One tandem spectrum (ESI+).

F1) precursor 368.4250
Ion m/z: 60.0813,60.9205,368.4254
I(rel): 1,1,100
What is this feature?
Best ion formula, uncertain: C25H54N+. Class: Organonitrogen compounds. Estimated probability 0.79. RT = 397 s.
Peaks:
  368.4254 C25H54N+ (precursor)
  60.0813 C3H10N+

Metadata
Source: Danio rerio
MS platform: Thermo Q Exactive HF-X Orbitrap
Preparation in this study: Whole zebrafish (4 weeks) homogenized in MTBE/methanol/water; upper phase dried, reconstituted in IPA. Reversed-phase C18 UPLC, Q Exactive, positive/negative switching, data-dependent MS/MS; LipidSearch.
Sample: material: muscle; method: reversed phase C18, positive/negative switching, lipidomics; genotype: tango2 mutant; time: 4 weeks; chromatography: Reversed phase; ACQUITY UPLC BEH C18 (100 x 2.1mm,1.7um)
Study: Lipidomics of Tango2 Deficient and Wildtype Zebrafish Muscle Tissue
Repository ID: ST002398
